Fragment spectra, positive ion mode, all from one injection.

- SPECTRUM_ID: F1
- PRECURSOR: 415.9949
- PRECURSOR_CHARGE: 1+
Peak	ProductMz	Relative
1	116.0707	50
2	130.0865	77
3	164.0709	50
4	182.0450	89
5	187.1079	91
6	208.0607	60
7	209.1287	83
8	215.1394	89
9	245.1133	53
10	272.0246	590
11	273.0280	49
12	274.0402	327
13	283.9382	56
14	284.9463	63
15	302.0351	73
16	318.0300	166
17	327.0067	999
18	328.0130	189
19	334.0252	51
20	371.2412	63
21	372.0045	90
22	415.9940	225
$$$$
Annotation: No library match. Formula: undetermined. By mass alone: 130.0865 C6H12NO2+, 116.0707 C5H10NO2+. Retention time: 0.6 min.

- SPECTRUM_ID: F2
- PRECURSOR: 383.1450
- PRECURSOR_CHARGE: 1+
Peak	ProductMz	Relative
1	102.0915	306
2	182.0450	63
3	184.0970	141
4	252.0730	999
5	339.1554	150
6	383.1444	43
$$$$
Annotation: The ion is C17H23N2O8+. A better scan would help confirm this. Retention time: 0.6 min.

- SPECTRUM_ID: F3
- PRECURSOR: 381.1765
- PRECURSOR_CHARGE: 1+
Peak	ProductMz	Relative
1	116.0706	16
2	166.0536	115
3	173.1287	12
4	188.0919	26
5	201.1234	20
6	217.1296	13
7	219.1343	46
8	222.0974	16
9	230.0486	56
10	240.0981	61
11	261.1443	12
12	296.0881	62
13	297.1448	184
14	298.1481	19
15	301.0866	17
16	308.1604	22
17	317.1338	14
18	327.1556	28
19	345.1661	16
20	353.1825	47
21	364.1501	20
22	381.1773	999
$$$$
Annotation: Tentative composition C17H25N4O6+. A better scan would help confirm this. Retention time: 0.7 min.
Assigned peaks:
  381.1773 precursor
  364.1501 C17H22N3O6+ loss of NH3
  353.1825 C16H25N4O5+ loss of CO
  327.1556 C15H23N2O6+ loss of C2H2N2
  308.1604 C15H22N3O4+ loss of C2H3NO2
  297.1448 C14H21N2O5+ loss of C3H4N2O
  296.0881 C12H14N3O6+ loss of C5H11N
  261.1443 C11H21N2O5+ loss of C6H4N2O
  240.0981 C10H14N3O4+ loss of C7H11NO2
  222.0974 C8H16NO6+ loss of C9H9N3
  219.1343 C9H19N2O4+ loss of C8H6N2O2
  217.1296 C8H17N4O3+ loss of C9H8O3
  188.0919 C8H14NO4+ loss of C9H11N3O2
  173.1287 C8H17N2O2+
  166.0536 C11H6N2+•
  116.0706 C5H10NO2+

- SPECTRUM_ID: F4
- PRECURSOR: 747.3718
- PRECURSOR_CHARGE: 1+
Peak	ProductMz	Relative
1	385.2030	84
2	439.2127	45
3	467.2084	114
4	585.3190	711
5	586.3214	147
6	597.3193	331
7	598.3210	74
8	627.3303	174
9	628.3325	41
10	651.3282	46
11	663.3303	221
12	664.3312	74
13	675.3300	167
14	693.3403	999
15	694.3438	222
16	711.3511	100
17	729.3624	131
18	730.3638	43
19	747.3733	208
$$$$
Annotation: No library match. Candidate ion formulas, none certain: C42H50F3N4O5+, score 0.85; C38H55N2O13+, score 0.13. The first would be C42H49F3N4O5 as [M+H]+. Under C42H50F3N4O5+: assigned ions: 729.3624 C42H48F3N4O4+, 711.3511 C42H46F3N4O3+, 693.3403 C42H44F3N4O2+. Mass differences fit H2O to 729.3624, 3 H2O to 693.3403, C6H10O5 to 585.3190. Retention time: 0.7 min.

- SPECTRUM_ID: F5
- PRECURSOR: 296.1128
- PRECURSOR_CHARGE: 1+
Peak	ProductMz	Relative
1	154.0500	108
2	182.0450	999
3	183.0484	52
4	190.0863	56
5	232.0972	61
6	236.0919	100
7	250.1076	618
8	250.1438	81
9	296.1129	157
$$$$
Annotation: Tentatively 2-[[(1R)-1-carboxy-2-phenylethyl]amino]pentanedioic acid, O=C(O)CCC(NC(Cc1ccccc1)C(=O)O)C(=O)O (C14H17NO6, [M+H]+). Retention time: 0.8 min.
Possible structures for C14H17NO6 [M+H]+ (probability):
  2-[[(1R)-1-carboxy-2-phenylethyl]amino]pentanedioic acid, O=C(O)CCC(NC(Cc1ccccc1)C(=O)O)C(=O)O 0.55
  2-[(1-carboxy-3-phenylpropyl)amino]butanedioic acid, O=C(O)CC(NC(CCc1ccccc1)C(=O)O)C(=O)O 0.04
  not listed 0.41
Assigned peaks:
  296.1129 precursor
  250.1076 C13H16NO4+ loss of CH2O2
  236.0919 C12H14NO4+ loss of C2H4O2
  232.0972 C13H14NO3+ loss of CH2O2 + H2O
  190.0863 C11H12NO2+ loss of C3H6O4
  182.0450 C8H8NO4+ loss of C6H10O2
  154.0500 C7H8NO3+ loss of C7H10O3

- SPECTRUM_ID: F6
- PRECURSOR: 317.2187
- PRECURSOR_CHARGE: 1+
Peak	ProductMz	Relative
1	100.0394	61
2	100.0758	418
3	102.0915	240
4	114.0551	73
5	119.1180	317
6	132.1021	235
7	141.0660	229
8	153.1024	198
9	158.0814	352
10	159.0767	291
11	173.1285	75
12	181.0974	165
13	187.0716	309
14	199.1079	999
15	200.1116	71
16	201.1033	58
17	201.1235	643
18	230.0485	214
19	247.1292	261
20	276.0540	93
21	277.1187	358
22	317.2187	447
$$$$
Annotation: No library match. Candidate ion formulas, none certain: C14H29N4O4+, score 0.23. By mass alone: 173.1285 C8H17N2O2+, 159.0767 C6H11N2O3+, 158.0814 C7H12NO3+, 153.1024 C8H13N2O+, 141.0660 C6H9N2O2+, 132.1021 C6H14NO2+, 119.1180 C5H15N2O+, 114.0551 C5H8NO2+, 102.0915 C5H12NO+, 100.0758 C5H10NO+, 100.0394 C4H6NO2+. Retention time: 0.9 min.

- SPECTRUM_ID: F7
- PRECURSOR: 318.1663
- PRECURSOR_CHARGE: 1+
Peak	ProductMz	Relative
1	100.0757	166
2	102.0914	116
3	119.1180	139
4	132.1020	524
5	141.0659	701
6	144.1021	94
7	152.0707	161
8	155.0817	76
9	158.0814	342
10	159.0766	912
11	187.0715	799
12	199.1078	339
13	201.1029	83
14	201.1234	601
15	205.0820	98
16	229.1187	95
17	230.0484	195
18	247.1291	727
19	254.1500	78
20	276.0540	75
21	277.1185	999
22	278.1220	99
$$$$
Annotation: Likely formula C13H23N3O6 ([M+H]+, ion C13H24N3O6+). Retention time: 0.9 min.
Assigned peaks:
  254.1500 C12H20N3O3+ loss of CH2O2 + H2O
  247.1291 C10H19N2O5+ loss of C3H5NO
  229.1187 C10H17N2O4+ loss of C3H7NO2
  205.0820 C7H13N2O5+ loss of C6H11NO
  201.1029 C12H13N2O+ loss of CH11NO5
  199.1078 C9H15N2O3+ loss of C4H9NO3
  187.0715 C7H11N2O4+ loss of C6H13NO2
  159.0766 C6H11N2O3+ loss of C7H13NO3
  158.0814 C7H12NO3+ loss of C6H12N2O3
  155.0817 C7H11N2O2+ loss of C6H13NO4
  152.0707 C8H10NO2+ loss of C5H14N2O4
  144.1021 C7H14NO2+ loss of C6H10N2O4
  141.0659 C6H9N2O2+ loss of C7H15NO4
  132.1020 C6H14NO2+ loss of C7H10N2O4
  119.1180 C5H15N2O+ loss of C8H9NO5
  102.0914 C5H12NO+
  100.0757 C5H10NO+

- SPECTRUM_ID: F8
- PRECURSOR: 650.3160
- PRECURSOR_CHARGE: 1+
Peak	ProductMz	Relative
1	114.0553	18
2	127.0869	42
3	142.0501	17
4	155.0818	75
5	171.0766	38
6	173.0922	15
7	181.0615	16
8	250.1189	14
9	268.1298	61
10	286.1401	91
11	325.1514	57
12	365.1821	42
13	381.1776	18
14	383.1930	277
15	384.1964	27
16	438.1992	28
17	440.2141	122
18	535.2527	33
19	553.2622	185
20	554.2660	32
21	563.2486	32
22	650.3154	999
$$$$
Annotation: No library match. Formula: undetermined. By mass alone: 173.0922 C7H13N2O3+, 171.0766 C7H11N2O3+, 155.0818 C7H11N2O2+, 142.0501 C6H8NO3+, 127.0869 C6H11N2O+, 114.0553 C5H8NO2+. Retention time: 1.0 min.

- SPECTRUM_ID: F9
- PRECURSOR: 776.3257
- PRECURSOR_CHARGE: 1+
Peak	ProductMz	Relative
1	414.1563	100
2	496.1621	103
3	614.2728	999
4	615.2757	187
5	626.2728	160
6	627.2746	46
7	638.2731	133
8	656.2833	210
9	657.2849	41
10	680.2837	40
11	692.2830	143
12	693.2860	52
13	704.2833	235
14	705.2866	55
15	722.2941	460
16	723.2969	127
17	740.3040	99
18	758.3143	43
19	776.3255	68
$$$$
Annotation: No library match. Formula: undetermined. Mass differences fit 3 H2O to 722.2941, C6H10O5 to 614.2728. Retention time: 1.0 min.

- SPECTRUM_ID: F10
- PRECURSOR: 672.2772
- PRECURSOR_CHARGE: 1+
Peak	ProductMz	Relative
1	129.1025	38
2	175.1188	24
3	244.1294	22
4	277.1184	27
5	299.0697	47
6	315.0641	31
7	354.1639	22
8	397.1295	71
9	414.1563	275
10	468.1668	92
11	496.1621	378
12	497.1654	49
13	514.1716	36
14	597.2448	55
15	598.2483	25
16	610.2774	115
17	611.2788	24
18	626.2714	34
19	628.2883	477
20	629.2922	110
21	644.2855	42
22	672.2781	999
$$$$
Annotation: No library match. Candidate ion formulas, none certain: C33H42N3O12+, score 0.39. Mass differences fit CO2 to 628.2883, C2H5NO2 to 597.2448. By mass alone: 129.1025 C6H13N2O+. Retention time: 1.4 min.

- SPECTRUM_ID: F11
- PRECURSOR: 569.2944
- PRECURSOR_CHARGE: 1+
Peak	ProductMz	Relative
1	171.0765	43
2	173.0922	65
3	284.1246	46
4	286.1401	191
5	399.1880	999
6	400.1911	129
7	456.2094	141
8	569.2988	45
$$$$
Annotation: Tentative composition C25H41N6O9+. Retention time: 1.5 min.
Assigned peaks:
  569.2988 precursor
  456.2094 C19H30N5O8+ loss of C6H11NO
  399.1880 C17H27N4O7+ loss of C8H14N2O2
  286.1401 C12H20N3O5+
  284.1246 C12H18N3O5+
  173.0922 C7H13N2O3+
  171.0765 C7H11N2O3+

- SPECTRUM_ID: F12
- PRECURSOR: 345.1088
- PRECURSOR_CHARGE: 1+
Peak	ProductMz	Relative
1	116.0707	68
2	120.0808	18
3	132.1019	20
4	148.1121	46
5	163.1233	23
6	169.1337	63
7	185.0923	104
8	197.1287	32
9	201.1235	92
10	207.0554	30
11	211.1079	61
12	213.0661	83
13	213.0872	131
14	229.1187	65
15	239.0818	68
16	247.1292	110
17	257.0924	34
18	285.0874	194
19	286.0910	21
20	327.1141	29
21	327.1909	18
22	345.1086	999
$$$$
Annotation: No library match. Candidate ion formulas, none certain: C12H22N2NaO6S+, score 0.15. Mass differences fit C2H4O2 to 285.0874, C5H8O4 to 213.0661. By mass alone: 148.1121 C10H14N+, 132.1019 C6H14NO2+, 120.0808 C8H10N+, 116.0707 C5H10NO2+. Retention time: 1.6 min.

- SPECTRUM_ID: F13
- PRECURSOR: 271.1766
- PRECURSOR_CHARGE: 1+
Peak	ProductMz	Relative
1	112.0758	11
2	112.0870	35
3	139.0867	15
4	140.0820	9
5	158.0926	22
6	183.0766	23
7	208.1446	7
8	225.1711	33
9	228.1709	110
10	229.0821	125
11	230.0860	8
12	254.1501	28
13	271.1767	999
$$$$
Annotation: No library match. Formula: undetermined. Mass differences fit NH3 to 254.1501, HNCO to 228.1709, CH2O2 to 225.1711. By mass alone: 158.0926 C6H12N3O2+, 140.0820 C6H10N3O+, 139.0867 C7H11N2O+, 112.0870 C5H10N3+, 112.0758 C6H10NO+. Retention time: 1.7 min.

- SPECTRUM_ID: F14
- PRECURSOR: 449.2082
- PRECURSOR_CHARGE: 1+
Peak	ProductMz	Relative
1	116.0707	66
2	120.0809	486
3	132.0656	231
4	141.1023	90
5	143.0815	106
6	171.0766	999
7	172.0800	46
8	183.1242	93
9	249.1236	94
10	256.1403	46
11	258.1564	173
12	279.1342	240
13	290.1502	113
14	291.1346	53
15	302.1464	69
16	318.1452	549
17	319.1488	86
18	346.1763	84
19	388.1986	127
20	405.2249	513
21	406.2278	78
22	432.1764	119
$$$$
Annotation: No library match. Formula: undetermined. By mass alone: 171.0766 C7H11N2O3+, 143.0815 C6H11N2O2+, 141.1023 C7H13N2O+, 132.0656 C5H10NO3+, 120.0809 C8H10N+, 116.0707 C5H10NO2+. Retention time: 1.7 min.

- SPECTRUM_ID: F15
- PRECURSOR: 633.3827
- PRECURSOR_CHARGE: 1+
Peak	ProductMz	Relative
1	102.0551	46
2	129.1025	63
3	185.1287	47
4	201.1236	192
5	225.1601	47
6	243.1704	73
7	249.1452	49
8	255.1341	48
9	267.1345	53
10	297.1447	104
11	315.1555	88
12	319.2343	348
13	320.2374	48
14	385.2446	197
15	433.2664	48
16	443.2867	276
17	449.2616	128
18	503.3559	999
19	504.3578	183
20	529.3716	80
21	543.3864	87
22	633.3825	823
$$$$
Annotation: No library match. Candidate ion formulas, none certain: C28H53N6O10+, score 0.64. The first would be C28H52N6O10 as [M+H]+. Under C28H53N6O10+: fragment formulas: 543.3864 C26H51N6O6+, 503.3559 C23H47N6O6+, 449.2616 C19H37N4O8+, 433.2664 C19H37N4O7+, 319.2343 C14H31N4O4+, 297.1447 C14H21N2O5+, 255.1341 C12H19N2O4+, 243.1704 C12H23N2O3+, 225.1601 C12H21N2O2+, 185.1287 C9H17N2O2+, 129.1025 C6H13N2O+, 102.0551 C4H8NO2+. Retention time: 1.8 min.

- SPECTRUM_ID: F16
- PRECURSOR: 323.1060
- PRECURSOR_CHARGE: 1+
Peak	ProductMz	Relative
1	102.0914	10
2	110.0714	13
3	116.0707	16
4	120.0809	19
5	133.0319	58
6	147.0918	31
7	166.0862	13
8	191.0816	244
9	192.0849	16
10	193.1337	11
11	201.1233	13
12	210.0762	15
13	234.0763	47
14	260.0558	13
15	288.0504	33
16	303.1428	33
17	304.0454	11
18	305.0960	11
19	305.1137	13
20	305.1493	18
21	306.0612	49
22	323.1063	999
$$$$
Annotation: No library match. Candidate ion formulas, none certain: C15H19N2O4S+, score 0.58. The first would be C15H18N2O4S as [M+H]+. Under C15H19N2O4S+: fragments: 305.0960 C15H17N2O3S+, 234.0763 C12H12NO4+, 210.0762 C10H12NO4+, 193.1337 C11H17N2O+, 191.0816 C10H11N2O2+, 166.0862 C9H12NO2+, 147.0918 C9H11N2+, 133.0319 C5H9O2S+, 120.0809 C8H10N+, 116.0707 C5H10NO2+, 102.0914 C5H12NO+. Retention time: 1.8 min.

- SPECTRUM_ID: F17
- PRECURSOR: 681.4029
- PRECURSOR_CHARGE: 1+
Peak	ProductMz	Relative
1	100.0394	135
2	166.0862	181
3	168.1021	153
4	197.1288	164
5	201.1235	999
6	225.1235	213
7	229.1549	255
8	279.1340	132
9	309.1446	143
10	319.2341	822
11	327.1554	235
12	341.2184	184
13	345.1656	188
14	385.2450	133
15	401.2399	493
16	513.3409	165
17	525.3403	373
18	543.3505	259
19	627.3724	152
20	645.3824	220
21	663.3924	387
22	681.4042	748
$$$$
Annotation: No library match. Formula: undetermined. Mass differences fit H2O to 663.3924, 2 H2O to 645.3824, 3 H2O to 627.3724. By mass alone: 100.0394 C4H6NO2+. Retention time: 1.8 min.

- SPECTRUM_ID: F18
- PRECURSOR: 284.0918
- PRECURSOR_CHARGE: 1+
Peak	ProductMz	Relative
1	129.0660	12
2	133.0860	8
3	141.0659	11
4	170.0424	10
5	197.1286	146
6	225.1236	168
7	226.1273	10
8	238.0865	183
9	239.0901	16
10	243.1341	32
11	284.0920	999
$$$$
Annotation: Likely formula C16H13NO4 ([M+H]+, ion C16H14NO4+). Retention time: 1.9 min.

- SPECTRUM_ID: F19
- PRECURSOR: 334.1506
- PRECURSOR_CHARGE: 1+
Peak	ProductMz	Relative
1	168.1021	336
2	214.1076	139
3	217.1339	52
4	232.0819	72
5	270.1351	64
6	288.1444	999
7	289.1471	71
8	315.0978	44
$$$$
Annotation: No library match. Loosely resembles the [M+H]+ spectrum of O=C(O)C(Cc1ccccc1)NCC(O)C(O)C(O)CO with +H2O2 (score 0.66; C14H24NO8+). Candidate ion formulas, none certain: C14H24NO8+, score 0.80; C15H28NO3S2+, score 0.16. The first would be C14H23NO8 as [M+H]+. Under C14H24NO8+: fragments: 288.1444 C13H22NO6+, 232.0819 C9H14NO6+, 214.1076 C10H16NO4+, 168.1021 C9H14NO2+. Mass differences fit CH2O2 to 288.1444. Retention time: 2.0 min.

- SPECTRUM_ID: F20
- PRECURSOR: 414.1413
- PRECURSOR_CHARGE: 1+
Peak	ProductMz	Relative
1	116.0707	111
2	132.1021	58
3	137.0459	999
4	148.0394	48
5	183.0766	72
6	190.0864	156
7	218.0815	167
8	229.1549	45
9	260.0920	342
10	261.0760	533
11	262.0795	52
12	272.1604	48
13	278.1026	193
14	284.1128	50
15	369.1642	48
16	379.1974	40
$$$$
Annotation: Likely metal adduct ion. Retention time: 2.0 min.

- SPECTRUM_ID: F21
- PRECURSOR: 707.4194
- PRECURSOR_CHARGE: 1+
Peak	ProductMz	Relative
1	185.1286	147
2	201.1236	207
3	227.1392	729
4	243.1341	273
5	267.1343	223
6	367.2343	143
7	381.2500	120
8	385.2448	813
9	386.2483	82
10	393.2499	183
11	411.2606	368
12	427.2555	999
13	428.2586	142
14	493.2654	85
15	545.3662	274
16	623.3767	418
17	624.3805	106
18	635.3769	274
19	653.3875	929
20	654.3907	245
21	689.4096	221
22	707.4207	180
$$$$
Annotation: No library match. Formula: undetermined. Mass differences fit H2O to 689.4096, 3 H2O to 653.3875, C6H10O5 to 545.3662. Retention time: 2.1 min.

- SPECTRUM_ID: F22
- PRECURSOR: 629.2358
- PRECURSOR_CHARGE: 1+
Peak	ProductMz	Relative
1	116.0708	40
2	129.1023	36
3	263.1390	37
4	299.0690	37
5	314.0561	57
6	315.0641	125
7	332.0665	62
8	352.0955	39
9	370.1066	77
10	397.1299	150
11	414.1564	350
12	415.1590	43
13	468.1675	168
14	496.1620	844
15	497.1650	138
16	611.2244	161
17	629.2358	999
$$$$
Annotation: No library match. Formula: undetermined. Mass differences fit H2O to 611.2244. Retention time: 2.1 min.

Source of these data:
Source: Streptomyces sp. BK340
Mass spectrometer: Q Exactive
Preparation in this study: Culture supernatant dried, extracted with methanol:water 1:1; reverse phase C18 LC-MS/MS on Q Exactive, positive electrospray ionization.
Extract: methanol-water (1:1)
Material: culture supernatant
Method: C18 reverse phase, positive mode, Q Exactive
Strain: Streptomyces sp. BK340
Medium: R2A
Data set: Populus trees 153 microbial isolates
Keywords: Populus tree, Plant-microbiome
